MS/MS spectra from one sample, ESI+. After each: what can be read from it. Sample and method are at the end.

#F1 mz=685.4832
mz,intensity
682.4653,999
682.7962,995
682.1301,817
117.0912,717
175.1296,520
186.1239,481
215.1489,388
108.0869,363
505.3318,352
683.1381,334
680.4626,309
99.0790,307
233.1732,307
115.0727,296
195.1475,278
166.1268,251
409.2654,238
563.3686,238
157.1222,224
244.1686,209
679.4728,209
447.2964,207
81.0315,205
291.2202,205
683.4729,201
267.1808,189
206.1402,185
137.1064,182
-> Small ions: 157.1222 C9H17O2+, 117.0912 C6H13O2+. No formula scored well. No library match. Retention 9.7 min.

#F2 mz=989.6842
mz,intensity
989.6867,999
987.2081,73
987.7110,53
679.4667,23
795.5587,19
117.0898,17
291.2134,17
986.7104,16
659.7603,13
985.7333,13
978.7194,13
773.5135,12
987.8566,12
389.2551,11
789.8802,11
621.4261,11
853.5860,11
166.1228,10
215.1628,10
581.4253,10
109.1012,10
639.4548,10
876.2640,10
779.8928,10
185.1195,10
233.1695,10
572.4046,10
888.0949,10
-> Small ions: 166.1228 C10H16NO+, 109.1012 C8H13+. No formula scored well. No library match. Retention 9.5 min.

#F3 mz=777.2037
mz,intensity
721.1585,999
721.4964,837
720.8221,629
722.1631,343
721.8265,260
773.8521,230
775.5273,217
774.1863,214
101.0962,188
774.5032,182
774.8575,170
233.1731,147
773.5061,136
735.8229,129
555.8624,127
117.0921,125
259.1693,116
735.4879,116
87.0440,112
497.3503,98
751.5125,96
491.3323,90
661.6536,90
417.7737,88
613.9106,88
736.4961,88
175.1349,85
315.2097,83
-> Small ions: 101.0962 C6H13O+, 87.0440 C4H7O2+. No formula scored well. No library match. Retention 9.9 min.

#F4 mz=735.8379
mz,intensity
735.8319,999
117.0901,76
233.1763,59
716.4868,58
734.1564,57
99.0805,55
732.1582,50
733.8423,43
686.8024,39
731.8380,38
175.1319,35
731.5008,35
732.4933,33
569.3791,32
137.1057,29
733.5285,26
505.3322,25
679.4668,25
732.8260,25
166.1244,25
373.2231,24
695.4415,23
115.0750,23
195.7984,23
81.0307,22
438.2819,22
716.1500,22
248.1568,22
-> Small ions: 99.0805 C6H11O+. No formula scored well. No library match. Retention 9.7 min.

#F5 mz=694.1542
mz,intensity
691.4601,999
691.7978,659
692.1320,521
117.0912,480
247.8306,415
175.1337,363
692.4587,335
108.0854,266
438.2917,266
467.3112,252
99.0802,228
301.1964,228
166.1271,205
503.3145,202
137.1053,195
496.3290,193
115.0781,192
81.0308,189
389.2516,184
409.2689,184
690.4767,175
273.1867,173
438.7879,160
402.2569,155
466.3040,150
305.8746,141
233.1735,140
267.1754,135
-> Small ions: 117.0912 C6H13O2+, 99.0802 C6H11O+. No formula scored well. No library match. Retention 9.6 min.

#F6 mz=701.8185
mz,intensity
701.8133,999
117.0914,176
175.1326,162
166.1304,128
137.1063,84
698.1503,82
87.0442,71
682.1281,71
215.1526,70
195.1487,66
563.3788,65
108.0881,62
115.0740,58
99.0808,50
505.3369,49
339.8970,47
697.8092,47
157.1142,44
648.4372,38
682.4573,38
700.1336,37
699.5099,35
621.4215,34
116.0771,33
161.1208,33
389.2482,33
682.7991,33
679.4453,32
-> Small ions: 117.0914 C6H13O2+, 99.0808 C6H11O+, 87.0442 C4H7O2+. No formula scored well. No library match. Retention 9.6 min.

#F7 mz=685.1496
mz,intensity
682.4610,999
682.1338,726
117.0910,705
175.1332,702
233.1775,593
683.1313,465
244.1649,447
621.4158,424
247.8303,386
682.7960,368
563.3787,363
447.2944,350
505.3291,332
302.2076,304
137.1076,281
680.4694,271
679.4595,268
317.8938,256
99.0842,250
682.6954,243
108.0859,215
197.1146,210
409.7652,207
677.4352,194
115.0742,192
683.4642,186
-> Small ions: 137.1076 C8H13N2+, 117.0910 C6H13O2+. No formula scored well. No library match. Retention 9.7 min.

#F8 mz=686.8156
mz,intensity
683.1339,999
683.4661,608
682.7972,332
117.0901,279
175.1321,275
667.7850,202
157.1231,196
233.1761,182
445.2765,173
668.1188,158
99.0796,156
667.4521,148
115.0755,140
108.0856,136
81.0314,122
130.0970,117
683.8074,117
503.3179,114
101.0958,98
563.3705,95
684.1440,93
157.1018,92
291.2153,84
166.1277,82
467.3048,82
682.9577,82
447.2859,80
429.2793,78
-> Small ions: 157.1018 C12H13+, 130.0970 C5H12N3O+, 115.0755 C6H11O2+. No formula scored well. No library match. Retention 9.6 min.

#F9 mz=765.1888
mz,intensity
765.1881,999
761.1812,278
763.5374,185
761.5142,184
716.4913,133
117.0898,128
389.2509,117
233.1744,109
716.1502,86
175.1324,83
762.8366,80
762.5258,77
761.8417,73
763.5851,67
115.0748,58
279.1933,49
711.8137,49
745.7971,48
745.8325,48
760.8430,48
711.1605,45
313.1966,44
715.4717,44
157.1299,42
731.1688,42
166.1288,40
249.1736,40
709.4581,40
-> Tentative composition C32H38NaO20+. A better scan would help confirm this. Retention 9.6 min.

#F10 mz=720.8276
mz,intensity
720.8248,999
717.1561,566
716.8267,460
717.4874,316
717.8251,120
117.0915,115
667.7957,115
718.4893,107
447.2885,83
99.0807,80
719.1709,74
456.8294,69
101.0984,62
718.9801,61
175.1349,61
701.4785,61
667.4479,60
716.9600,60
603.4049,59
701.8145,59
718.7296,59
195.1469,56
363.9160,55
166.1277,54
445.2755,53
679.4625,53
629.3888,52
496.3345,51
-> Small ions: 117.0915 C6H13O2+, 99.0807 C6H11O+. No formula scored well. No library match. Retention 9.8 min.

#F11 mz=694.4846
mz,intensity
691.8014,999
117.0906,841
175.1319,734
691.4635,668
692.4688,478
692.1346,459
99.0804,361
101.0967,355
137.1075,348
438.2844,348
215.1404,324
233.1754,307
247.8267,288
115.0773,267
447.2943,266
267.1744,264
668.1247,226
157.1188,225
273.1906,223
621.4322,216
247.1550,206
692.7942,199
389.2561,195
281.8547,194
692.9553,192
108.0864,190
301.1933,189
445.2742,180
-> Small ions: 137.1075 C8H13N2+, 101.0967 C6H13O+, 99.0804 C6H11O+. No formula scored well. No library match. Retention 9.6 min.

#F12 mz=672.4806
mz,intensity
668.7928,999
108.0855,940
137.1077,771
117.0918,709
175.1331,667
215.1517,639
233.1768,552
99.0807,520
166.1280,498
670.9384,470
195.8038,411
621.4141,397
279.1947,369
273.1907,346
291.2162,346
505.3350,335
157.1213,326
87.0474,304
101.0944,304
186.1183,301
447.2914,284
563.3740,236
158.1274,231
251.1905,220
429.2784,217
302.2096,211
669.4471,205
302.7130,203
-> Small ions: 137.1077 C8H13N2+, 99.0807 C6H11O+. No formula scored well. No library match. Retention 9.7 min.

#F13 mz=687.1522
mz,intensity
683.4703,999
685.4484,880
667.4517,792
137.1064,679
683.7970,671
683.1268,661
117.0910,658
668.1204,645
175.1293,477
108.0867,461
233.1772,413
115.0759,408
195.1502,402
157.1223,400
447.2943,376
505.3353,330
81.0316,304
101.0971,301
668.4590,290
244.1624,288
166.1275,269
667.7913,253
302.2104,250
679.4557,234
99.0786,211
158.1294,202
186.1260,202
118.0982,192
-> Small ions: 157.1223 C9H17O2+, 118.0982 C4H12N3O+, 117.0910 C6H13O2+, 115.0759 C6H11O2+. No formula scored well. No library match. Retention 9.6 min.

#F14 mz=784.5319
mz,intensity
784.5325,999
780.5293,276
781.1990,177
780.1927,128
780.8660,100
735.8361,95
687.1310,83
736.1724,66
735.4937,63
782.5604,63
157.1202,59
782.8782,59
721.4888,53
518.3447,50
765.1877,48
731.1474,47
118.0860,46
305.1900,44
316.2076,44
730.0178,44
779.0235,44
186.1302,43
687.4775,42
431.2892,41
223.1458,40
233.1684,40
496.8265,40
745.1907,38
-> Small ions: 118.0860 C5H12NO2+. No formula scored well. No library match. Retention 9.8 min.

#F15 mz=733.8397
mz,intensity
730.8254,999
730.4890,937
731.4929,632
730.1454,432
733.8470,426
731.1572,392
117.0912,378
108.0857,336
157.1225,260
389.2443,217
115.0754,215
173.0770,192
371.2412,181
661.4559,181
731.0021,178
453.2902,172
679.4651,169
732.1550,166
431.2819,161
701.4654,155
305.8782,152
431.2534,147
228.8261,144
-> Small ions: 157.1225 C9H17O2+, 117.0912 C6H13O2+, 115.0754 C6H11O2+. No formula scored well. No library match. Retention 9.9 min.

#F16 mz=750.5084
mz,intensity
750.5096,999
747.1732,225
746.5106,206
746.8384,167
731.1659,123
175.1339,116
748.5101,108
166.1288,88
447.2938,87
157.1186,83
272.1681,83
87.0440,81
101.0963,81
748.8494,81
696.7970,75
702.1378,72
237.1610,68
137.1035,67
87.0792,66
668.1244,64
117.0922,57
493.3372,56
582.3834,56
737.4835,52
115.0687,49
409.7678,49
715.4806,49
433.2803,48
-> Small ions: 101.0963 C6H13O+, 87.0440 C4H7O2+. No formula scored well. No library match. Retention 9.6 min.

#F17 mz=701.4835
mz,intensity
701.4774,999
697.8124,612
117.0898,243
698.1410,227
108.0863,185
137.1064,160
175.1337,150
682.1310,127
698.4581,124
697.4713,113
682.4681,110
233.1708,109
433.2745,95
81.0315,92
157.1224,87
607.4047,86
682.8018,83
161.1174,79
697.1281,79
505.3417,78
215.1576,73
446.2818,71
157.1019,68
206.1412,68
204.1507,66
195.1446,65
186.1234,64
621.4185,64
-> Small ions: 161.1174 C8H17O3+, 157.1224 C9H17O2+, 157.1019 C12H13+. No formula scored well. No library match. Retention 9.6 min.

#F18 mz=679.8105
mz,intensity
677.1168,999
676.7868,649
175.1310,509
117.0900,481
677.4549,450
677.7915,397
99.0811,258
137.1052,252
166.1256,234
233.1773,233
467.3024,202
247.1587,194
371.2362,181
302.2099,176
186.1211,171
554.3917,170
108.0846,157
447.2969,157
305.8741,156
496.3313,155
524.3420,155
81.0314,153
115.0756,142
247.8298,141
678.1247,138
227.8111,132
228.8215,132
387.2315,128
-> Small ions: 115.0756 C6H11O2+, 99.0811 C6H11O+. No formula scored well. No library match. Retention 9.7 min.

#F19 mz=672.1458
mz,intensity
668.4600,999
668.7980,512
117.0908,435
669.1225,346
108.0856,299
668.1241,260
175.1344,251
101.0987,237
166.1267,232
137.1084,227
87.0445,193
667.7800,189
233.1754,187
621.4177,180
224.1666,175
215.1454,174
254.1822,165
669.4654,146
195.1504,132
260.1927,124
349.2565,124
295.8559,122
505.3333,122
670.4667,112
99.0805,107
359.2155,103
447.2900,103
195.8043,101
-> Small ions: 117.0908 C6H13O2+, 99.0805 C6H11O+, 87.0445 C4H7O2+. No formula scored well. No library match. Retention 9.7 min.
